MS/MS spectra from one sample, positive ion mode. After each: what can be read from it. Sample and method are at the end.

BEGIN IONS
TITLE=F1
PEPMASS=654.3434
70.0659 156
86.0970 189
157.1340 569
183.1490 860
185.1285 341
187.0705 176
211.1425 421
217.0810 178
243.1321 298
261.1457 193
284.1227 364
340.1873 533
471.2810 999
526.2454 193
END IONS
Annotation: Fragments with one fitting formula: 86.0970 C5H12N+, 70.0659 C4H8N+. Possible markers: 86.0970 (leucine or isoleucine immonium), 70.0659 (proline immonium). Retention time: 3.9 min.

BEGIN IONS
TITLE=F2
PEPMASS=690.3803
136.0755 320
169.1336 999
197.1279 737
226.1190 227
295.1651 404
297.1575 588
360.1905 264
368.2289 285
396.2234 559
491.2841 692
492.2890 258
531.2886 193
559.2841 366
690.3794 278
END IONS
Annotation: Not annotated. Retention time: 3.9 min.

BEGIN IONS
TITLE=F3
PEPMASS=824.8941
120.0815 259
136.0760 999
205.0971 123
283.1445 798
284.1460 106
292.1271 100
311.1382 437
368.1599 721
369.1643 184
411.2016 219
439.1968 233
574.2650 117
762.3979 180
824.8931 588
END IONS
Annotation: Fragments with one fitting formula: 120.0815 C8H10N+. Possible markers: 120.0815 (phenylalanine immonium). Retention time: 3.9 min.

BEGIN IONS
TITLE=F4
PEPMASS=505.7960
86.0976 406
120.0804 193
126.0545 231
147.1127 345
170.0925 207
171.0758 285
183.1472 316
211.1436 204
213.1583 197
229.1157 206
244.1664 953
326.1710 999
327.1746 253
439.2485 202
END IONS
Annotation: Fragments with one fitting formula: 147.1127 C6H15N2O2+, 86.0976 C5H12N+. Possible markers: 86.0976 (leucine or isoleucine immonium). Retention time: 4.0 min.

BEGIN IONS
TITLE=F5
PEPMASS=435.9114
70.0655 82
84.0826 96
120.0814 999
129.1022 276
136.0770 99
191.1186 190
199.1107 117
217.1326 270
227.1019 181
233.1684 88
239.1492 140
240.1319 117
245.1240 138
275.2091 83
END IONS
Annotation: Fragments with one fitting formula: 120.0814 C8H10N+, 84.0826 C5H10N+, 70.0655 C4H8N+. Possible markers: 120.0814 (phenylalanine immonium). Retention time: 4.0 min.

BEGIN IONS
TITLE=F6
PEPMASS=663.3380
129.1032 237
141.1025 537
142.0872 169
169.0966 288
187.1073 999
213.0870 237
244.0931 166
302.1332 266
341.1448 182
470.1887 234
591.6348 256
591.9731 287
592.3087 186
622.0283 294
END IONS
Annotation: No confident match or formula. Retention time: 4.0 min.

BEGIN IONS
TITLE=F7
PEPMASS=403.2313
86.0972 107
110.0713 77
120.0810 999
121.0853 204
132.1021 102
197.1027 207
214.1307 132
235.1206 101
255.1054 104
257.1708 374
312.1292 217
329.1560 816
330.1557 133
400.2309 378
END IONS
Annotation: Fragments with one fitting formula: 86.0972 C5H12N+. Retention time: 4.0 min.

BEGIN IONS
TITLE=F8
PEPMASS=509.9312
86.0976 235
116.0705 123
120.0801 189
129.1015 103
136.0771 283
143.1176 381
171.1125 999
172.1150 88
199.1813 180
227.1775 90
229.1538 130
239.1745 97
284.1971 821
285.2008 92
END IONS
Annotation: Fragments with one fitting formula: 116.0705 C5H10NO2+, 86.0976 C5H12N+. Possible markers: 86.0976 (leucine or isoleucine immonium). Retention time: 4.1 min.

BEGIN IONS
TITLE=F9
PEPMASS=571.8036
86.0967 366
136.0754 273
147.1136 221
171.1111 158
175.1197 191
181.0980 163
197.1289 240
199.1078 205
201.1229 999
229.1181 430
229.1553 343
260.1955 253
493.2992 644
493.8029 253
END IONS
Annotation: Fragments with one fitting formula: 86.0967 C5H12N+. Possible markers: 86.0967 (leucine or isoleucine immonium). Retention time: 4.1 min.

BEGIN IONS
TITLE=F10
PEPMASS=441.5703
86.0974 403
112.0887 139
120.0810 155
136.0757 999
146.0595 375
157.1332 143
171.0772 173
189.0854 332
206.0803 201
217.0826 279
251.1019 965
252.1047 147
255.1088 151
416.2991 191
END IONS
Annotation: Fragments with one fitting formula: 86.0974 C5H12N+. Possible markers: 86.0974 (leucine or isoleucine immonium). Retention time: 4.2 min.

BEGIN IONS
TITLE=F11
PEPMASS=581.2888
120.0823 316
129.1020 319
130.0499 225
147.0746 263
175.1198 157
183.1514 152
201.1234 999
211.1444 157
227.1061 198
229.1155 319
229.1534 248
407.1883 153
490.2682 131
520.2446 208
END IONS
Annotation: Fragments with one fitting formula: 120.0823 C8H10N+. Possible markers: 120.0823 (phenylalanine immonium). Retention time: 4.2 min.

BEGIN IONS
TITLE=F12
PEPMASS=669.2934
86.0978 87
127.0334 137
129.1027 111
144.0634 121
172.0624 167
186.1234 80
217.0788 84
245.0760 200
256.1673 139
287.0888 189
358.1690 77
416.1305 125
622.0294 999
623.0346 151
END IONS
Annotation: Fragments with one fitting formula: 86.0978 C5H12N+. Retention time: 4.3 min.

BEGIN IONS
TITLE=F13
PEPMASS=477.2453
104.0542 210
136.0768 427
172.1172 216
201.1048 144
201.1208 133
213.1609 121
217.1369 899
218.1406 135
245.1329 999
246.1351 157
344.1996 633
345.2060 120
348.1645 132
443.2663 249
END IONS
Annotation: Losses from the precursor: C5H8O4 to 345.2060. Retention time: 4.4 min.

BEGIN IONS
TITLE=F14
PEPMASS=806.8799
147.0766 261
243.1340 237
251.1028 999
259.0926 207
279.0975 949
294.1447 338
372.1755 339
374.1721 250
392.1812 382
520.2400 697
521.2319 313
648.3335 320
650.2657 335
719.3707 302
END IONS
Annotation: Fragments with one fitting formula: 147.0766 C5H11N2O3+. Retention time: 4.4 min.

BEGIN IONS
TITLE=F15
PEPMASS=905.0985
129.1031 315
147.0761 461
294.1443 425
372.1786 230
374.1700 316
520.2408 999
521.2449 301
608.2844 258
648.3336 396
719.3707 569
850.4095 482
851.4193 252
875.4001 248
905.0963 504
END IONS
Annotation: Fragments with one fitting formula: 147.0761 C5H11N2O3+. Retention time: 4.4 min.

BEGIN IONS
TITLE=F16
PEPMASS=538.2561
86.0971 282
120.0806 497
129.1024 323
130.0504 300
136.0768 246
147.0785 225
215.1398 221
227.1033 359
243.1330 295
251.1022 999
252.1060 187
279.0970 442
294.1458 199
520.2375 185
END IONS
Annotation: Fragments with one fitting formula: 130.0504 C5H8NO3+, 86.0971 C5H12N+. Possible markers: 86.0971 (leucine or isoleucine immonium). Retention time: 4.4 min.

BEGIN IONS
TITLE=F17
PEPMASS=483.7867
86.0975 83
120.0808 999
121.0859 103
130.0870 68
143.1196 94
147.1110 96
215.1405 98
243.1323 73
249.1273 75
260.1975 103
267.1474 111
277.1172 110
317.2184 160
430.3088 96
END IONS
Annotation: Fragments with one fitting formula: 143.1196 C7H15N2O+, 86.0975 C5H12N+. Retention time: 4.5 min.

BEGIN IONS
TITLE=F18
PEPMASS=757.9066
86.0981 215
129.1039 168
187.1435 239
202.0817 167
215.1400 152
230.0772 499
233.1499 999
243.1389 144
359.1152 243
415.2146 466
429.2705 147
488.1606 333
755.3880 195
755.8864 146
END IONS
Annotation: Fragments with one fitting formula: 129.1039 C6H13N2O+, 86.0981 C5H12N+. Retention time: 4.5 min.

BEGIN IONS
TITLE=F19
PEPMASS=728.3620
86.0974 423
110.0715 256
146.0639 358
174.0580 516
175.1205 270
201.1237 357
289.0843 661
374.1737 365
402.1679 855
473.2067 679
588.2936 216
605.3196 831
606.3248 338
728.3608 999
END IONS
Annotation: Fragments with one fitting formula: 86.0974 C5H12N+. Possible markers: 86.0974 (leucine or isoleucine immonium). Retention time: 4.6 min.

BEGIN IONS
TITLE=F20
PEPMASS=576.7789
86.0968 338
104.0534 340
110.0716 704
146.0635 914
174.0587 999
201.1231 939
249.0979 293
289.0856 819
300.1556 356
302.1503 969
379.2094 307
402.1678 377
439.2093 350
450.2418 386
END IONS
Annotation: Fragments with one fitting formula: 86.0968 C5H12N+. Possible markers: 86.0968 (leucine or isoleucine immonium). Retention time: 4.6 min.

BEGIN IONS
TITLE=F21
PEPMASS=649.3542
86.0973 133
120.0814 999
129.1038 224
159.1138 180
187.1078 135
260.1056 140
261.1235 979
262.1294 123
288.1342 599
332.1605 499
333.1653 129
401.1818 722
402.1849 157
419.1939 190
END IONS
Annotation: Fragments with one fitting formula: 120.0814 C8H10N+, 86.0973 C5H12N+. Possible markers: 120.0814 (phenylalanine immonium). Retention time: 4.7 min.

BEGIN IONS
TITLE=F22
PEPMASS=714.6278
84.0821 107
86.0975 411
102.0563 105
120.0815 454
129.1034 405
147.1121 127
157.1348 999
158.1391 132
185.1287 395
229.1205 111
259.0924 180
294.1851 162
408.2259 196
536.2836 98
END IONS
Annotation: Fragments with one fitting formula: 120.0815 C8H10N+, 102.0563 C4H8NO2+, 86.0975 C5H12N+, 84.0821 C5H10N+. Possible markers: 120.0815 (phenylalanine immonium), 86.0975 (leucine or isoleucine immonium). Retention time: 4.8 min.

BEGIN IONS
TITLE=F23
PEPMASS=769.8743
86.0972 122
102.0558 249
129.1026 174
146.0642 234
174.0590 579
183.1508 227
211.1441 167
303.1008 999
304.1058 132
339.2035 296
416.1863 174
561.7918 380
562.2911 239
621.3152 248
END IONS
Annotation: Fragments with one fitting formula: 102.0558 C4H8NO2+, 86.0972 C5H12N+. Retention time: 4.9 min.

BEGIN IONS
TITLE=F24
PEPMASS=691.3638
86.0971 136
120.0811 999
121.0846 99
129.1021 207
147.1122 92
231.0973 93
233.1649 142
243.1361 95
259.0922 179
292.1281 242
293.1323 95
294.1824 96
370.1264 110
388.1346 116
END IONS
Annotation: Fragments with one fitting formula: 86.0971 C5H12N+. Retention time: 4.9 min.

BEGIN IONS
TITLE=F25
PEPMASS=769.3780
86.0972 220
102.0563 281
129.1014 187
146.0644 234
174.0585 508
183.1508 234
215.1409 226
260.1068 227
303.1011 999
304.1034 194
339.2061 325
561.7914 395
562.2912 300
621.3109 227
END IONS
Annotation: Fragments with one fitting formula: 102.0563 C4H8NO2+, 86.0972 C5H12N+. Possible markers: 86.0972 (leucine or isoleucine immonium). Retention time: 4.9 min.

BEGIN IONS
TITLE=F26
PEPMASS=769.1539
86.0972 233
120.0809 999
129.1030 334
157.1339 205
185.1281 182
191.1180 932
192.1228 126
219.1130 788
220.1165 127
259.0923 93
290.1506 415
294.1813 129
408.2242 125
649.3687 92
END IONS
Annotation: Fragments with one fitting formula: 86.0972 C5H12N+. Possible markers: 86.0972 (leucine or isoleucine immonium). Retention time: 5.0 min.

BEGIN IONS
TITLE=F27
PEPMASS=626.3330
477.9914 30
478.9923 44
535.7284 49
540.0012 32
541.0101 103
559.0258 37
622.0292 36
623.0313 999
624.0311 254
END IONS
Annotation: Ion formula probably C31H44N7O7+. Some main peaks are unassigned, so the spectrum may be mixed. Retention time: 5.1 min.

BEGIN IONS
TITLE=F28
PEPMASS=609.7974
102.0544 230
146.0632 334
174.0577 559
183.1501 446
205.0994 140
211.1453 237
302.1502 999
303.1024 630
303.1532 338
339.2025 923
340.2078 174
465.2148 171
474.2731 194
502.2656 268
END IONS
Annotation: Fragments with one fitting formula: 102.0544 C4H8NO2+. Retention time: 5.2 min.

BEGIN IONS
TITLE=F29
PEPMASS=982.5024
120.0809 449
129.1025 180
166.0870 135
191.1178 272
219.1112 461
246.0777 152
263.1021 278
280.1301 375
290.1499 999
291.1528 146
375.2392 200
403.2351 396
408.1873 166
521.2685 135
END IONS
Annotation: Unassigned. Retention time: 5.2 min.

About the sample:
Source given for the study: food metagenome
Mass spectrometer: maXis
Material: food and beverage
Method: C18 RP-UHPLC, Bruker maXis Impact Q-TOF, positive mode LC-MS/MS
Extract: ethanol
Data set: Global Foodomics dataset 3500
